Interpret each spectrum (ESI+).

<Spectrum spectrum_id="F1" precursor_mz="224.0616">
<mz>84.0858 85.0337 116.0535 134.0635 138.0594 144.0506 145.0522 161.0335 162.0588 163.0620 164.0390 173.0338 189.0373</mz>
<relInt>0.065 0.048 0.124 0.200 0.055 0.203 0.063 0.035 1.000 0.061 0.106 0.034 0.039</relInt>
<ann>"" "" "C5H10NS+" "C5H12NOS+" "C4H12NO2S+" "" "" "" "C6H12NO2S+" "" "C5H10NO3S+" "" ""</ann>
</Spectrum>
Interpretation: Tentative composition C7H14NO5S+. Another ion of the same compound would help confirm this. Eluted at 0.6 min.

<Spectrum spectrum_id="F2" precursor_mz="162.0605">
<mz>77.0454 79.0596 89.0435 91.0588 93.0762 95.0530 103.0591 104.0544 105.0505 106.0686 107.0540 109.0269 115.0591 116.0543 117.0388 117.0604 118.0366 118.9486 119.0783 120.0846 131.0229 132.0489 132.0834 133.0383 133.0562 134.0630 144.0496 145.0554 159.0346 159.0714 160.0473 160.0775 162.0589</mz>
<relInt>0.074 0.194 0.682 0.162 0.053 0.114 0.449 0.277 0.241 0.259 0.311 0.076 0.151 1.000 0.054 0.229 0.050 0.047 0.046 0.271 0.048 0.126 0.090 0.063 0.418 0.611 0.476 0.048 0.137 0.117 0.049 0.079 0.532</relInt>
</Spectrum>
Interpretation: Neutral losses: H2O to 144.0496, CH2O to 132.0489, CH2O2 to 116.0543. Tentative formulas, best first: C6H12NO2S+ 0.72. The first would be C6H11NO2S as [M+H]+. Assuming C6H12NO2S+: main product ions: 144.0496 C6H10NOS+, 134.0630 C5H12NOS+, 132.0489 C5H10NOS+, 117.0388 C5H9OS+, 116.0543 C5H10NS+, 107.0540 C4H11OS+, 106.0686 C4H12NS+, 104.0544 C4H10NS+, 103.0591 C5H11S+, 91.0588 C4H11S+, 89.0435 C4H9S+. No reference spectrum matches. Eluted at 0.8 min.

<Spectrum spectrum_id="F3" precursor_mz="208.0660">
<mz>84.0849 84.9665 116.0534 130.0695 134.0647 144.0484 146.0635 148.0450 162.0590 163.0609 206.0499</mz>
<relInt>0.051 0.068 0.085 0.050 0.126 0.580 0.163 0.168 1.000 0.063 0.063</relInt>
<ann>"" "" "C5H10NS+" "C6H12NS+" "C5H12NOS+" "C6H10NOS+" "C6H12NOS+" "C5H10NO2S+" "C6H12NO2S+" "" ""</ann>
</Spectrum>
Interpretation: Tentative composition C7H14NO4S+. A better scan would help confirm this. Eluted at 1.6 min.

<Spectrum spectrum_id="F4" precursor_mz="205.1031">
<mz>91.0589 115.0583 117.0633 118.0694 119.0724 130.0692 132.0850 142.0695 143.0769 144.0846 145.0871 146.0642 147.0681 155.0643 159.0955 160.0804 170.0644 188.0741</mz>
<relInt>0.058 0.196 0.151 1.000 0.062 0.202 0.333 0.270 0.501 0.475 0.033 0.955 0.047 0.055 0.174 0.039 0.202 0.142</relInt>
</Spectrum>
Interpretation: Tentative formulas, best first: C8H17N2O2S+ 0.53. The first would be C8H16N2O2S as [M+H]+. Assuming C8H17N2O2S+: fragments: 188.0741 C8H14NO2S+, 170.0644 C8H12NOS+, 159.0955 C7H15N2S+, 155.0643 C7H11N2S+, 146.0642 C6H12NOS+, 144.0846 C7H14NS+, 142.0695 C7H12NS+, 132.0850 C6H14NS+, 130.0692 C6H12NS+, 118.0694 C5H12NS+, 115.0583 C6H11S+, 91.0589 C4H11S+. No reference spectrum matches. Eluted at 1.7 min.

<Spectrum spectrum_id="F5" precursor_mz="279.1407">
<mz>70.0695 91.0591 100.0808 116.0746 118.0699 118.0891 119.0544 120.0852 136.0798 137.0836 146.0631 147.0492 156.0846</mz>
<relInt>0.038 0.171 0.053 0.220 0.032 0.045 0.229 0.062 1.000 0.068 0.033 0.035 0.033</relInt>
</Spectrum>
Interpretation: Tentative composition C19H19O2+. This spectrum alone may not be enough to confirm it. Some main peaks are unassigned, so the spectrum may be mixed. Eluted at 2.0 min.

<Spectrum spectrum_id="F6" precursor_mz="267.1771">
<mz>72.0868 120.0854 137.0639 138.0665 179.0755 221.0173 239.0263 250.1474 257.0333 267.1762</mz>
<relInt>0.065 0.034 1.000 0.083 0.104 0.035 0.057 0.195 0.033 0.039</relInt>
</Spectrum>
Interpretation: Tentative formulas, best first: C11H27N2O3S+ 0.24. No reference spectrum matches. Eluted at 2.3 min.

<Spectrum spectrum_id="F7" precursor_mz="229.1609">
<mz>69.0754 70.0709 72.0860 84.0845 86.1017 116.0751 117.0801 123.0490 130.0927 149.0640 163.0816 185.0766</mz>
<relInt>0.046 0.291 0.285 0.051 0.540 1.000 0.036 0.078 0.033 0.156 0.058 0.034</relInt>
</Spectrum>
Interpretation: Tentative composition C16H21O+. May be an in-source fragment. Some main peaks are unassigned, so the spectrum may be mixed. Eluted at 2.4 min.

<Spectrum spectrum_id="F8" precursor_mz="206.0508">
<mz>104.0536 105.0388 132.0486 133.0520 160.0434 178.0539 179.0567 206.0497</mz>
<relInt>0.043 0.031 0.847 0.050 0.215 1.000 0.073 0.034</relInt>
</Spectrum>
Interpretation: Tentative formulas, best first: C7H12NO4S+ 0.64. The first would be C7H11NO4S as [M+H]+. Assuming C7H12NO4S+: assigned ions: 178.0539 C6H12NO3S+, 160.0434 C6H10NO2S+, 132.0486 C5H10NOS+, 104.0536 C4H10NS+. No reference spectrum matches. Eluted at 2.5 min.

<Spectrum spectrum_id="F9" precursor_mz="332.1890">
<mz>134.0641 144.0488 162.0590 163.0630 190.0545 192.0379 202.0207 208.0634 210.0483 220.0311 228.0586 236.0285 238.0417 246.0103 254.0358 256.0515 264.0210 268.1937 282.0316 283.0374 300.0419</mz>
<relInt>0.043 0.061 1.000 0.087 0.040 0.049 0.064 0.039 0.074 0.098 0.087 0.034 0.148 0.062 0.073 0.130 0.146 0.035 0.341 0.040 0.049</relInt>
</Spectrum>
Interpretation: Tentative composition C19H26NO4+. Some main peaks are unassigned, so the spectrum may be mixed. Eluted at 2.7 min.

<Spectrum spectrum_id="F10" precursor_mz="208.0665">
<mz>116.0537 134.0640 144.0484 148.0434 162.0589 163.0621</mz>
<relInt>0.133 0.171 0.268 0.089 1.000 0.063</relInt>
<ann>"C5H10NS+" "C5H12NOS+" "C6H10NOS+" "C5H10NO2S+" "C6H12NO2S+" ""</ann>
</Spectrum>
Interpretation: Likely formula C7H13NO4S ([M+H]+, ion C7H14NO4S+). Eluted at 2.7 min.

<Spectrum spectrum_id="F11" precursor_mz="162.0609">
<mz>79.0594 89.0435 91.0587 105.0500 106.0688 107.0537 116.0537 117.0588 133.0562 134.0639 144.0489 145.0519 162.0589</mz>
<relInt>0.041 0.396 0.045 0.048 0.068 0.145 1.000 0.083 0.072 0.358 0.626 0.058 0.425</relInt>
<ann>"" "C4H9S+" "C4H11S+" "" "C4H12NS+" "C4H11OS+" "C5H10NS+" "" "" "C5H12NOS+" "C6H10NOS+" "" "C6H12NO2S+ precursor"</ann>
</Spectrum>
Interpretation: Likely formula C6H11NO2S ([M+H]+, ion C6H12NO2S+). Eluted at 2.7 min.

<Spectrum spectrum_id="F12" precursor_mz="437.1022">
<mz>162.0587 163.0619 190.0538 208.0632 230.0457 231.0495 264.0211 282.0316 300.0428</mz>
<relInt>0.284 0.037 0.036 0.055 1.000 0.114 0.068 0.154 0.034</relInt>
<ann>"" "" "" "C10H10NO4+" "" "" "" "" ""</ann>
</Spectrum>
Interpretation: Tentative composition C20H18N2NaO8+. A better scan would help confirm this. Eluted at 2.7 min.

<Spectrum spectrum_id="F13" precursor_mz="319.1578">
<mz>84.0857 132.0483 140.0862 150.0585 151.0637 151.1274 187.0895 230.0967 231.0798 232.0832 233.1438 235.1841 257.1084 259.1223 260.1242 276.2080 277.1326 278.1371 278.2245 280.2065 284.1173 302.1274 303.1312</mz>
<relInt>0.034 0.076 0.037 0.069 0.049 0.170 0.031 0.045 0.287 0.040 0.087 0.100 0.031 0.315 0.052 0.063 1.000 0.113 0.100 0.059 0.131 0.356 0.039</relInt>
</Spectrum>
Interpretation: Formula: undetermined. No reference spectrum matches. Eluted at 2.9 min.

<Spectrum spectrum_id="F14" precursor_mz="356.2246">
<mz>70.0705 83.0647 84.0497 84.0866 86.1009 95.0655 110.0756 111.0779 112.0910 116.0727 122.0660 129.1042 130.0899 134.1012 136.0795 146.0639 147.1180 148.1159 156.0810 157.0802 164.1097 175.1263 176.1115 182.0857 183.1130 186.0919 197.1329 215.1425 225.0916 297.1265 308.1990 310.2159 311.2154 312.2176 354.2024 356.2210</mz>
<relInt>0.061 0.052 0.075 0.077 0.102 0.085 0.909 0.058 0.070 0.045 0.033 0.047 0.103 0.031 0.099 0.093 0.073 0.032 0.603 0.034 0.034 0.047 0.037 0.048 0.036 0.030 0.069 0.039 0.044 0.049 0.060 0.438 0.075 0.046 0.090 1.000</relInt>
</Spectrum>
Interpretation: Small ions: 147.1180 C11H15+, 129.1042 C6H13N2O+. Formula: undetermined. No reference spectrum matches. Eluted at 2.9 min.

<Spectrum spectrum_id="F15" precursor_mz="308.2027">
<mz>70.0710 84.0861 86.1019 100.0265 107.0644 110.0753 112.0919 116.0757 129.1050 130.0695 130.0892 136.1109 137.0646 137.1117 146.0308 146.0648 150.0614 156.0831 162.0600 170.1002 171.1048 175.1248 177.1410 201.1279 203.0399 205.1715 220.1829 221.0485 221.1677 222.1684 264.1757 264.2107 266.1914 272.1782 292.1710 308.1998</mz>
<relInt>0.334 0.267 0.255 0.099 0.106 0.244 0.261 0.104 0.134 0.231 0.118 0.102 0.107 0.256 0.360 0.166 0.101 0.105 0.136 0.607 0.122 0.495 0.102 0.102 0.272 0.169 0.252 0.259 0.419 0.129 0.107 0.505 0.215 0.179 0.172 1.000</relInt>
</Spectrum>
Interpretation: Neutral losses: C2H2O to 266.1914. Formula: undetermined. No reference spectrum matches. Eluted at 2.9 min.

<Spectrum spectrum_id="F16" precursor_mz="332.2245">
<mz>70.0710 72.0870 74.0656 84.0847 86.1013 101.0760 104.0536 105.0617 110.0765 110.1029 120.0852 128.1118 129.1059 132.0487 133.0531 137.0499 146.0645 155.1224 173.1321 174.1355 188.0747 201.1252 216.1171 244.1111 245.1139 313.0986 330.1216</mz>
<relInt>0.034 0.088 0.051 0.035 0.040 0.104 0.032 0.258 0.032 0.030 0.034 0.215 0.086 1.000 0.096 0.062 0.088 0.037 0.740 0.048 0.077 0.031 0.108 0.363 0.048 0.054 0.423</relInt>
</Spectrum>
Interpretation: Tentative composition C20H30NO3+. This spectrum alone may not be enough to confirm it. Some main peaks are unassigned, so the spectrum may be mixed. Eluted at 3.0 min.

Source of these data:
Organism or sample type: Mus musculus
Mass spectrometer: impact
Treatment: Trypanosoma cruzi infection (CL+Luc)
Latitude and longitude as deposited: 32.84 N, 117.26 W
Health: Chagas disease (infected)
Time: day 0 post-infection
Method: LC-MS C18 positive ESI, maXis Impact
Material: feces
Extract: 50% methanol
Infection phase: pre
